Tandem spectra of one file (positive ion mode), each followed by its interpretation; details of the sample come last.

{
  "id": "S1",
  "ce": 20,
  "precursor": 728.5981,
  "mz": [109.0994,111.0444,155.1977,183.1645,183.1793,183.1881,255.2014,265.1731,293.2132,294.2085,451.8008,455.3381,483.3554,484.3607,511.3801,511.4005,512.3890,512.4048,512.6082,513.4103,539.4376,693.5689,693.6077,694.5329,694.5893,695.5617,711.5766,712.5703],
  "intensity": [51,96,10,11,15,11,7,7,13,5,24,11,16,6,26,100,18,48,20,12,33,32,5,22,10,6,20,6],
  "label": ["C8H13+","C6H7O2+","","","","","","","C18H29O3+","C17H28NO3+","","C26H47O6+","","","","C30H55O6+","C29H54NO6+","","","","","C42H77O7+ (loss of H2O + NH3)","","","","","C42H79O8+ (loss of NH3)","C41H78NO8+ (loss of CH4)"]
}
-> Tentative composition C42H82NO8+. (p = 0.79). Eluted at 330 s.
Chance of each structure for C42H78O8 [M+NH4]+: CCCCCCCCCCCC(=O)OCC1OCC(O)C(OC(=O)CCCCCCCCCCC)C1OC(=O)CCCCCCCCCCC (12%); CCCCCCCCCCCC(=O)OC1COC(OC)C(OC(=O)CCCCCCCCCCC)C1OC(=O)CCCCCCCCCCC (8%); CCCCCCCCCCCC(=O)OC(CO)C1OCC(OC(=O)CCCCCCCCCCC)C1OC(=O)CCCCCCCCCCC (6%); CCCCCCCCCCCC(=O)OCC(OC(=O)CCCCCCCCCCC)C1OCC(O)C1OC(=O)CCCCCCCCCCC (4%); something else (70%)

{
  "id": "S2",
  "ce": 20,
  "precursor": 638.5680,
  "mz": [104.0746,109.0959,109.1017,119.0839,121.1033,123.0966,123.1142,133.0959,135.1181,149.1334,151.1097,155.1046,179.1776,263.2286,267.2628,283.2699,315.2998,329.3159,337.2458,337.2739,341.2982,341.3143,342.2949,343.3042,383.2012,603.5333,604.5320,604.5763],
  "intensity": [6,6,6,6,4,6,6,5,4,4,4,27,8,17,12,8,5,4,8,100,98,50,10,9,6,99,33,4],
  "label": ["","","C8H13+","C9H11+","","","","","C10H15+","","","","C13H23+","","","","","","","C21H37O3+","","","","","","C39H71O4+ (loss of H2O + NH3)","C38H70NO4+ (loss of CH6O)",""]
}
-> The ion is C39H76NO5+. Likely class: Glycerolipids. This scan alone may not settle the call. (p = 0.96). Eluted at 335 s.

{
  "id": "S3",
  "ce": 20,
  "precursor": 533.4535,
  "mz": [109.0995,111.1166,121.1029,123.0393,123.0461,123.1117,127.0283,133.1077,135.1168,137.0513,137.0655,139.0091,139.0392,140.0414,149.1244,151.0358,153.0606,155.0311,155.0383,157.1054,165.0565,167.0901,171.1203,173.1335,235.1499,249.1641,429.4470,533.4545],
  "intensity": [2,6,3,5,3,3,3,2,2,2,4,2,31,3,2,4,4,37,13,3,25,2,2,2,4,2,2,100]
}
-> Tentative composition C34H61O4+. This scan alone may not settle the call. Eluted at 334 s.

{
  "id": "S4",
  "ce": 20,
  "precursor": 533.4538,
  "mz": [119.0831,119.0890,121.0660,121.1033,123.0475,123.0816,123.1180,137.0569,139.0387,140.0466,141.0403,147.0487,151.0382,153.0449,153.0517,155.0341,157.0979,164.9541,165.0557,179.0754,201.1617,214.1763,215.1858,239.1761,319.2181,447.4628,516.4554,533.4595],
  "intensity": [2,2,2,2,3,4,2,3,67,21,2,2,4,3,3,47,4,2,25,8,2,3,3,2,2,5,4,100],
  "label": ["","","","","","C8H11O+","","","C7H7O3+","","","","C8H7O3+","","","C7H7O4+","","","C9H9O3+","","","","","","","","","C34H61O4+ precursor"]
}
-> Tentative composition C34H61O4+. (p = 0.89). Eluted at 335 s.

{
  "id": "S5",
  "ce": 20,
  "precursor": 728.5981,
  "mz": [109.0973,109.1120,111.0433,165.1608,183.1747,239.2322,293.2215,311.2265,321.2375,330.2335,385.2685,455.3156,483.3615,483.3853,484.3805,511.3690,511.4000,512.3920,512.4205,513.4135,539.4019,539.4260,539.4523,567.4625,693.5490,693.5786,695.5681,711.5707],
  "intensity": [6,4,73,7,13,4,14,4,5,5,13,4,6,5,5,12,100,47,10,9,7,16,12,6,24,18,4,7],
  "label": ["","","C6H7O2+","","C12H23O+","","","","","","","","","","","","C30H55O6+","C29H54NO6+","","C30H57O6+","","C32H59O6+","","C34H63O6+","","","","C42H79O8+ (loss of NH3)"]
}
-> Tentative composition C42H82NO8+. (p = 0.81). Eluted at 330 s.

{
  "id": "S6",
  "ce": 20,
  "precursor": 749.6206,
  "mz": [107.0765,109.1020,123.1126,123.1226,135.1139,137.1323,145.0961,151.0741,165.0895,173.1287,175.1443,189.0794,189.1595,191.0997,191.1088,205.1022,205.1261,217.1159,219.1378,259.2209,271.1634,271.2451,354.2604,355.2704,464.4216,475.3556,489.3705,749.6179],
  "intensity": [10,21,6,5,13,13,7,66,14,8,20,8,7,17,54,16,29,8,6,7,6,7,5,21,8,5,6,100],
  "label": ["","C8H13+","","","","C10H17+","","C9H11O2+","C10H13O2+","","","","","","C12H15O2+","C16H13+","","","C14H19O2+","","","C20H31+","","","","C33H47O2+","C34H49O2+","C53H81O2+ precursor"]
}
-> Tentative composition C53H81O2+. This scan alone may not settle the call. (p = 0.76). Eluted at 329 s.
Chance of each structure for C53H80O2 [M+H]+: Plastoquinone, CC(C)=CCCC(C)=CCCC(C)=CCCC(C)=CCCC(C)=CCCC(C)=CCCC(C)=CCCC(C)=CCCC(C)=CCC1=CC(=O)C(C)=C(C)C1=O (31%); CC(C)=CCCC(C)=CCCC(C)=CCCC(C)=CCCC(C)=CCCC=C(C)CCC(C)=CCCC(C)=CCCC(C)=CCC1=CC(=O)C(C)=C(C)C1=O (7%); something else (62%)

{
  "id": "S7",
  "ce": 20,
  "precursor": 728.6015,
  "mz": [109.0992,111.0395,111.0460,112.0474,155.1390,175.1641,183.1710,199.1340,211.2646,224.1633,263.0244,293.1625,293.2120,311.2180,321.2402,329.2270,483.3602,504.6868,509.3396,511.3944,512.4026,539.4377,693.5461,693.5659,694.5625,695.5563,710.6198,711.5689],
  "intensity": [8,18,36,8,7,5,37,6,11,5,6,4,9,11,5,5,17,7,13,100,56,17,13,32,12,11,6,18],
  "label": ["","","","","","","","C11H19O3+","","C13H22NO2+","","","C18H29O3+","","C20H33O3+","C25H29+","","","","C30H55O6+","","","","C42H77O7+ (loss of H2O + NH3)","C41H76NO7+ (loss of CH6O)","","",""]
}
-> Tentative composition C42H82NO8+. (p = 0.59). Eluted at 331 s.
Chance of each structure for C42H78O8 [M+NH4]+: CCCCCCCCCCCC(=O)OC(CO)C1OCC(OC(=O)CCCCCCCCCCC)C1OC(=O)CCCCCCCCCCC (14%); CCCCCCCCCCCC(=O)OCC1OCC(O)C(OC(=O)CCCCCCCCCCC)C1OC(=O)CCCCCCCCCCC (9%); CCCCCCCCCCCC(=O)OC1COC(OC)C(OC(=O)CCCCCCCCCCC)C1OC(=O)CCCCCCCCCCC (4%); something else (73%)

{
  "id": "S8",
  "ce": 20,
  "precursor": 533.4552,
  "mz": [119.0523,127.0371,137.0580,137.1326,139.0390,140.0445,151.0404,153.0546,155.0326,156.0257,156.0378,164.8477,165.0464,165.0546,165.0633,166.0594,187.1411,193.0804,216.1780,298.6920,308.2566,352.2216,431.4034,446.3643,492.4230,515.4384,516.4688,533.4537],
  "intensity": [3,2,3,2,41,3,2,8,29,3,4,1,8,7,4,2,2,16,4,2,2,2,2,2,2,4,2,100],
  "label": ["","","C8H9O2+","C10H17+","C7H7O3+","","","C8H9O3+","C7H7O4+","","","","","C9H9O3+","","","","","","","","","","","","","","C34H61O4+ precursor"]
}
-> Tentative composition C34H61O4+. This scan alone may not settle the call. (p = 0.87). Eluted at 336 s.

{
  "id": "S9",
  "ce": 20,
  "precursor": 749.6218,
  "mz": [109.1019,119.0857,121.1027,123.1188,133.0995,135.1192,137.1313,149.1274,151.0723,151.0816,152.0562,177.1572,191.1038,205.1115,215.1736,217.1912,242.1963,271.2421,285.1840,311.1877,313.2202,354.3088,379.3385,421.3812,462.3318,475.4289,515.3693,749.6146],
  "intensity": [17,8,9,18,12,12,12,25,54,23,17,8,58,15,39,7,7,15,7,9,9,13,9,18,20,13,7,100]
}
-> Tentative composition C53H81O2+. This scan alone may not settle the call. Some main peaks are unassigned, so the spectrum may be mixed. Eluted at 330 s.

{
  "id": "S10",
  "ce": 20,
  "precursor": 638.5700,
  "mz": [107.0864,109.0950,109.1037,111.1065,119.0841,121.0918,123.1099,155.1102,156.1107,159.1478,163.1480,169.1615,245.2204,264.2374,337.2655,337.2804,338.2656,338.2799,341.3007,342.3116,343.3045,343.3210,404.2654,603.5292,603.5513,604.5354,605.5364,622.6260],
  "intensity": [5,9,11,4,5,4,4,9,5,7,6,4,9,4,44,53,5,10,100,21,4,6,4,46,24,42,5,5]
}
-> The ion is C39H76NO5+. This scan alone may not settle the call. Some main peaks are unassigned, so the spectrum may be mixed. Eluted at 333 s.

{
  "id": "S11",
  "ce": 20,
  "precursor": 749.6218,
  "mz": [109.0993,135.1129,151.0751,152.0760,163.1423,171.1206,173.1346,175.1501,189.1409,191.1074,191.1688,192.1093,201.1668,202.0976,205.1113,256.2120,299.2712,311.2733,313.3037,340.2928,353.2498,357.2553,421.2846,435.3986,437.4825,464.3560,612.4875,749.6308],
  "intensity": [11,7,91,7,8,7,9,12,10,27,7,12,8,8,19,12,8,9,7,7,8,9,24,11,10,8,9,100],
  "label": ["","","C9H11O2+","","","","","C13H19+","","C12H15O2+","","","","","","","C22H35+","C23H35+","","","C24H33O2+","C27H33+","C32H37+","C32H51+","","","","C53H81O2+ precursor"]
}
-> Tentative composition C53H81O2+. This scan alone may not settle the call. (p = 0.76). Eluted at 329 s.
Chance of each structure for C53H80O2 [M+H]+: Plastoquinone, CC(C)=CCCC(C)=CCCC(C)=CCCC(C)=CCCC(C)=CCCC(C)=CCCC(C)=CCCC(C)=CCCC(C)=CCC1=CC(=O)C(C)=C(C)C1=O (31%); CC(C)=CCCC(C)=CCCC(C)=CCCC(C)=CCCC(C)=CCCC=C(C)CCC(C)=CCCC(C)=CCCC(C)=CCC1=CC(=O)C(C)=C(C)C1=O (7%); something else (62%)

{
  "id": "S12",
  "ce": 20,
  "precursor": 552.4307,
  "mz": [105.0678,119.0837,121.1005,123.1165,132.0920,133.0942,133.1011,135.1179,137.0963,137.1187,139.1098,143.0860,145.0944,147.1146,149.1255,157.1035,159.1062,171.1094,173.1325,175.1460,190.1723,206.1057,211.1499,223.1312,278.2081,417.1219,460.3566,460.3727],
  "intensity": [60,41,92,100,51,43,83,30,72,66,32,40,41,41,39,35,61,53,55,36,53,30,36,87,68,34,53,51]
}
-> Small ions: 143.0860 C11H11+, 135.1179 C10H15+. Eluted at 330 s.

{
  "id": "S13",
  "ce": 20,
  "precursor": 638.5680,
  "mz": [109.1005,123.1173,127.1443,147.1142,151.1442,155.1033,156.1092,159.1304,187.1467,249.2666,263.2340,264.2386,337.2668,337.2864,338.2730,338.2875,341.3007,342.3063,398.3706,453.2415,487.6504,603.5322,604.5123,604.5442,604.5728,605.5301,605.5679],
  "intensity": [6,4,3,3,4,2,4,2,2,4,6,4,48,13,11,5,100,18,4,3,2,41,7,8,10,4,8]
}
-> The ion is C39H76NO5+. Some main peaks are unassigned, so the spectrum may be mixed. Eluted at 335 s.

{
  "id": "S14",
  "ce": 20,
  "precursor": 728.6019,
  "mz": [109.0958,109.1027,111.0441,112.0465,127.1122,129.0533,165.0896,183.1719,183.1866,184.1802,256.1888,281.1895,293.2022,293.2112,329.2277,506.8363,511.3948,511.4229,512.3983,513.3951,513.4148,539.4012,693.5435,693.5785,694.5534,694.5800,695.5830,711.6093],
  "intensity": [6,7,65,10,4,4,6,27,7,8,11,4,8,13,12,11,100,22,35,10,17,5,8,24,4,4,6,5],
  "label": ["","C8H13+","C6H7O2+","","C8H15O+","C6H9O3+","C10H13O2+","","","","C14H26NO3+","C20H25O+","","C18H29O3+","C25H29+","","C30H55O6+","","","","C30H57O6+","","","","","","",""]
}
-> Tentative composition C42H82NO8+. (p = 0.59). Eluted at 329 s.

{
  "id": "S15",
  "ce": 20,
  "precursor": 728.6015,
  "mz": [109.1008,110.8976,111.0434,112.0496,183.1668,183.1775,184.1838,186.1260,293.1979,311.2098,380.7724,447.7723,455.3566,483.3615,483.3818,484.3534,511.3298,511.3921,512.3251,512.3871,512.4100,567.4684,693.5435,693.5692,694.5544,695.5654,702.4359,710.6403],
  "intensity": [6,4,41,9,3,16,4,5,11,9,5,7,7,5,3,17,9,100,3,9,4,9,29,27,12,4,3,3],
  "label": ["C8H13+","","C6H7O2+","","","","","C13H16N+","C14H29O6+","","","","","","","","","","","","","C34H63O6+","","C42H77O7+ (loss of H2O + NH3)","C41H76NO7+ (loss of CH6O)","","",""]
}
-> Tentative composition C42H82NO8+. (p = 0.59). Eluted at 331 s.

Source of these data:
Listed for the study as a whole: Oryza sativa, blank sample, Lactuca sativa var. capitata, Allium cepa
Instrument: Waters Xevo G2 Q-Tof
Sample metadata: organism: Fragaria x ananassa; tissue: calyx
Study: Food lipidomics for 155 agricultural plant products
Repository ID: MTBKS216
